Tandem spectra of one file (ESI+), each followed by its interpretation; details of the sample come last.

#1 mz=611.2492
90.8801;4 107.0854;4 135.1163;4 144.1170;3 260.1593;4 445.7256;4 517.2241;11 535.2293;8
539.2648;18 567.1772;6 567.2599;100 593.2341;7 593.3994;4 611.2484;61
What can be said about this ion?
Likely formula C34H34N4O7 ([M+H]+, ion C34H35N4O7+). Class: Tetrapyrroles and derivatives. Retention time: 991 s.
Fragment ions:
- 107.0854: C8H11+
- 517.2241: C32H29N4O3+ loss of C2H6O4
- 539.2648: C32H35N4O4+ loss of C2O3
- 567.2599: C33H35N4O5+ loss of CO2
- 611.2484: C34H35N4O7+ precursor

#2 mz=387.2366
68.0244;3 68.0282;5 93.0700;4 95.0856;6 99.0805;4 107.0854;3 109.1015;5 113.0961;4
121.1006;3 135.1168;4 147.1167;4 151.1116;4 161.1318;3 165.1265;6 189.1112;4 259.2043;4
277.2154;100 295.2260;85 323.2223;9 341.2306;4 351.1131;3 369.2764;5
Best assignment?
Likely formula C20H34O7 ([M+H]+, ion C20H35O7+). Retention time: 858 s.
Fragment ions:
- 95.0856: C7H11+
- 109.1015: C8H13+
- 151.1116: C10H15O+
- 165.1265: C11H17O+
- 189.1112: C9H17O4+ loss of C11H18O3
- 277.2154: C18H29O2+ loss of C2H6O5
- 295.2260: C18H31O3+ loss of C2H4O4
- 323.2223: C19H31O4+ loss of CH2O2 + H2O

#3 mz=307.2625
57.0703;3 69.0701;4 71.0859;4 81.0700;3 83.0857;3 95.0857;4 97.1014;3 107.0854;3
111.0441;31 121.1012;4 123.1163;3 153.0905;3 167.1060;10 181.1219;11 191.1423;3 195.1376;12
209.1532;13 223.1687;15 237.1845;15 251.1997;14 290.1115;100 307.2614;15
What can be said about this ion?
Likely formula C20H34O2 ([M+H]+, ion C20H35O2+). Retention time: 938 s.
Fragment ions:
- 69.0701: C5H9+
- 111.0441: C6H7O2+ loss of C14H28
- 167.1060: C10H15O2+ loss of C10H20
- 181.1219: C11H17O2+ loss of C9H18
- 195.1376: C12H19O2+ loss of C8H16
- 209.1532: C13H21O2+ loss of C7H14
- 223.1687: C14H23O2+ loss of C6H12
- 237.1845: C15H25O2+ loss of C5H10
- 251.1997: C16H27O2+ loss of C4H8
- 307.2614: C20H35O2+ precursor

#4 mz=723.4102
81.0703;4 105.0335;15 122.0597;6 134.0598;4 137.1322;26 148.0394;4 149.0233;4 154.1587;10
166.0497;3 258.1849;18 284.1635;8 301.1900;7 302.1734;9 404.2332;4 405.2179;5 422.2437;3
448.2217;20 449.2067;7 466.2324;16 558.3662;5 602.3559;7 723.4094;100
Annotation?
Likely formula C43H54N4O6 ([M+H]+, ion C43H55N4O6+). Retention time: 804 s.
Fragment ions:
- 81.0703: C6H9+
- 105.0335: C7H5O+
- 122.0597: C7H8NO+
- 134.0598: C8H8NO+
- 137.1322: C10H17+
- 148.0394: C8H6NO2+
- 149.0233: C8H5O3+
- 154.1587: C10H20N+
- 166.0497: C8H8NO3+
- 258.1849: C17H24NO+
- 284.1635: C18H22NO2+
- 301.1900: C18H25N2O2+
- 302.1734: C16H22N4O2+•
- 404.2332: C25H30N3O2+
- 405.2179: C25H29N2O3+
- 422.2437: C25H32N3O3+
- 448.2217: C26H30N3O4+
- 449.2067: C26H29N2O5+
- 466.2324: C26H32N3O5+
- 723.4094: C43H55N4O6+ precursor

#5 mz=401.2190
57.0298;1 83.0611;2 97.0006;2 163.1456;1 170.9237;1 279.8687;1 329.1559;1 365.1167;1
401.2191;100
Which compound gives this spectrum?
Composition C24H30N2NaO2+; not identified further. This ion alone may not settle the call. Retention time: 797 s.

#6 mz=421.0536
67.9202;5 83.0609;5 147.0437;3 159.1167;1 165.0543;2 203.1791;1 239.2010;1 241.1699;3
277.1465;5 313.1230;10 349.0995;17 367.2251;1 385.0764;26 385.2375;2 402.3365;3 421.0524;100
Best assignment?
Losses from the precursor: HCl to 385.0764. By mass alone: 159.1167 C12H15+. Retention time: 759 s.

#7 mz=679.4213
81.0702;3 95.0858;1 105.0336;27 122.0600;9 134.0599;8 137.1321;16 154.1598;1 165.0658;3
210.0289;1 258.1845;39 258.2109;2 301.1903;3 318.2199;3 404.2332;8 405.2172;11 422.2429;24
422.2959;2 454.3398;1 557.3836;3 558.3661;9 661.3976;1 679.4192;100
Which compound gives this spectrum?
Likely formula C42H54N4O4 ([M+H]+, ion C42H55N4O4+). Retention time: 886 s.
Fragment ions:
- 81.0702: C6H9+
- 105.0336: C7H5O+
- 122.0600: C7H8NO+
- 134.0599: C8H8NO+
- 137.1321: C10H17+
- 165.0658: C8H9N2O2+
- 258.1845: C17H24NO+
- 301.1903: C18H25N2O2+
- 404.2332: C25H30N3O2+
- 405.2172: C25H29N2O3+
- 422.2429: C25H32N3O3+
- 557.3836: C35H49N4O2+ loss of C7H6O2
- 679.4192: C42H55N4O4+ precursor

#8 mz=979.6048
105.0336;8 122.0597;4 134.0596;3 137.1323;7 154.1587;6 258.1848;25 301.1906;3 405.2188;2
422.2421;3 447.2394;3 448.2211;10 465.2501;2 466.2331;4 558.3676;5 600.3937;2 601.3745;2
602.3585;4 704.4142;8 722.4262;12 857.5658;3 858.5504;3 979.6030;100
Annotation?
By mass alone: 154.1587 C10H20N+, 137.1323 C10H17+, 134.0596 C8H8NO+, 122.0597 C7H8NO+. Retention time: 915 s.

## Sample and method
Source: Solanum
Acquired on: Q Exactive Plus
Preparation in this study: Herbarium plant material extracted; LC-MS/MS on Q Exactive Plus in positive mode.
Material: herbarium plant specimen
Method: positive mode, Q Exactive Plus
Data set: RFA Herbarium Solanum samples 2018
Tags: Solanum, Herbarium
